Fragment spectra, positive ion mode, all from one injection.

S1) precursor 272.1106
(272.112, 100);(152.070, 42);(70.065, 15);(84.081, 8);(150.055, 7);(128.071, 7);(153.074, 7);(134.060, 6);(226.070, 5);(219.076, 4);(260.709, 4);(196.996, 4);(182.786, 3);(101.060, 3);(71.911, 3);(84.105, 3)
Tentative composition C10H19NNaO6+. Another ion of the same compound would help confirm this. Eluted at 25 s.
Peak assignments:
m/z 272.112 C10H19NNaO6+ precursor
m/z 152.070 C8H10NO2+
m/z 150.055 C8H8NO2+
m/z 134.060 C8H8NO+
m/z 128.071 C6H10NO2+
m/z 101.060 C5H9O2+
m/z 84.081 C5H10N+
m/z 70.065 C4H8N+

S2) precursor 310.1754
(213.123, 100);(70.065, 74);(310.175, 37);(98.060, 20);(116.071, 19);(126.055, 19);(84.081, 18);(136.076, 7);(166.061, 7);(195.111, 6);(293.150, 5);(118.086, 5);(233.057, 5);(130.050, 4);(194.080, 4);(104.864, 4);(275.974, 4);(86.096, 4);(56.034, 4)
Likely Pro-Pro-Pro, O=C(O)C1CCCN1C(=O)C1CCCN1C(=O)C1CCCN1 or a close isomer (C15H23N3O4, [M+H]+). Eluted at 26 s.
Chance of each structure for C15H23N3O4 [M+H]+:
Pro-Pro-Pro, O=C(O)C1CCCN1C(=O)C1CCCN1C(=O)C1CCCN1: 77%
something else: 23%
Peak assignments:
m/z 310.175 C15H24N3O4+ precursor
m/z 293.150 C15H21N2O4+ (loss of NH3)
m/z 213.123 C10H17N2O3+ (loss of C5H7NO)
m/z 194.080 C10H12NO3+
m/z 166.061 C7H8N3O2+
m/z 136.076 C8H10NO+
m/z 130.050 C5H8NO3+
m/z 126.055 C6H8NO2+
m/z 118.086 C5H12NO2+
m/z 116.071 C5H10NO2+
m/z 98.060 C5H8NO+
m/z 84.081 C5H10N+
m/z 70.065 C4H8N+

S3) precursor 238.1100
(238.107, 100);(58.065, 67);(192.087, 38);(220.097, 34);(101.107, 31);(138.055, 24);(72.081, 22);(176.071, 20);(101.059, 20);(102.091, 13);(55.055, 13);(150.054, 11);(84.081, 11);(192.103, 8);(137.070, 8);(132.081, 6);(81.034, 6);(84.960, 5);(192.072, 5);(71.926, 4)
Tentative composition C12H16NO4+. Eluted at 26 s.
Peak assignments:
m/z 238.107 C12H16NO4+ precursor
m/z 220.097 C12H14NO3+ (loss of H2O)
m/z 192.103 C11H14NO2+ (loss of CH2O2)
m/z 176.071 C10H10NO2+ (loss of C2H6O2)
m/z 150.054 C8H8NO2+ (loss of C4H8O2)
m/z 138.055 C7H8NO2+
m/z 132.081 C9H10N+
m/z 102.091 C5H12NO+
m/z 101.059 C5H9O2+
m/z 84.081 C5H10N+
m/z 81.034 C5H5O+
m/z 72.081 C4H10N+
m/z 58.065 C3H8N+
m/z 55.055 C4H7+

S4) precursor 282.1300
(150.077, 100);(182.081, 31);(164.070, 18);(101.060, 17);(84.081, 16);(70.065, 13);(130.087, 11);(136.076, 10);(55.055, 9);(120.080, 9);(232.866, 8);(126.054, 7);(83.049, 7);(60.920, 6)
Small ions: 150.077 C6H8N5+, 120.080 C8H10N+, 101.060 C5H9O2+, 84.081 C5H10N+, 83.049 C5H7O+, 70.065 C4H8N+, 55.055 C4H7+. Eluted at 27 s.

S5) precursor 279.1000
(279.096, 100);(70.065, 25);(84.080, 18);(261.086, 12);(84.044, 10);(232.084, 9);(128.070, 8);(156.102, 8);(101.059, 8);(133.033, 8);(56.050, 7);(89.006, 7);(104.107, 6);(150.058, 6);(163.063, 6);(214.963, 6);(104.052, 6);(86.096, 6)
Mass differences fit C5H7NO3 to 150.058. Small ions: 156.102 C8H14NO2+, 128.070 C6H10NO2+, 104.107 C5H14NO+, 101.059 C5H9O2+, 86.096 C5H12N+, 84.080 C5H10N+, 84.044 C4H6NO+, 70.065 C4H8N+, 56.050 C3H6N+. Eluted at 27 s.

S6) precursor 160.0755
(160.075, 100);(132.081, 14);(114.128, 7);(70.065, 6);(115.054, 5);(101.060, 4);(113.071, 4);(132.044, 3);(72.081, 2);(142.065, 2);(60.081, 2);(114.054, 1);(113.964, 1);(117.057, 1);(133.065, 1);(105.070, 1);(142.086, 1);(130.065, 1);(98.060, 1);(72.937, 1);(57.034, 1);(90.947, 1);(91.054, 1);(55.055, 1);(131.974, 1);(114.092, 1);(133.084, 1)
Likely formula C10H9NO ([M+H]+, ion C10H10NO+). Eluted at 27 s.

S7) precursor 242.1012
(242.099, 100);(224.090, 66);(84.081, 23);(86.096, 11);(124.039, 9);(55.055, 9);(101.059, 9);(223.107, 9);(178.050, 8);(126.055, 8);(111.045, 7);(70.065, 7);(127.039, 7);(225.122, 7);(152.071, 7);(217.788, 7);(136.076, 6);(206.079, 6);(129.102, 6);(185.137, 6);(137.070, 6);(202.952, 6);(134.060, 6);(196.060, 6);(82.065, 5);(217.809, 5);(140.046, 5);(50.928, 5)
Mass differences fit H2O to 224.090. Formula candidates: C11H16NO5+ (45% of fragment height). If right, neutral C11H15NO5, [M+H]+. If C11H16NO5+: peaks explained: 196.060 C9H10NO4+, 178.050 C9H8NO3+, 152.071 C8H10NO2+, 136.076 C8H10NO+, 134.060 C8H8NO+, 127.039 C6H7O3+, 126.055 C6H8NO2+, 124.039 C6H6NO2+, 111.045 C6H7O2+, 101.059 C5H9O2+, 86.096 C5H12N+, 84.081 C5H10N+, 82.065 C5H8N+, 70.065 C4H8N+, 55.055 C4H7+. Eluted at 28 s.

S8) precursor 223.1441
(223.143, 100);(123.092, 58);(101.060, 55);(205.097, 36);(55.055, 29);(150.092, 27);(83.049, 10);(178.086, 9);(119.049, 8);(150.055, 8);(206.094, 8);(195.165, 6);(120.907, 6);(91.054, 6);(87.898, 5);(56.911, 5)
The ion is C12H19N2O2+. A better scan would help confirm this. Eluted at 28 s.
Peak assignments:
m/z 223.143 C12H19N2O2+ precursor
m/z 178.086 C10H12NO2+ (loss of C2H7N)
m/z 150.092 C9H12NO+ (loss of C3H7NO)
m/z 150.055 C8H8NO2+ (loss of C4H11N)
m/z 123.092 C7H11N2+
m/z 119.049 C8H7O+
m/z 101.060 C5H9O2+
m/z 91.054 C7H7+
m/z 83.049 C5H7O+
m/z 55.055 C4H7+

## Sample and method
Sample origin: Rattus
Acquired on: Q Exactive
Preparation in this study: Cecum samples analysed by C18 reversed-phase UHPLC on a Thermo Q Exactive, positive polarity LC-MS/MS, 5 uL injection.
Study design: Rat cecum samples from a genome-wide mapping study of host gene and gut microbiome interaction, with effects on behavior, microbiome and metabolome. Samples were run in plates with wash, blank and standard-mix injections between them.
Material: cecum
Method: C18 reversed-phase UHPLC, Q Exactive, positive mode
Project: SEED - Rat Cecum
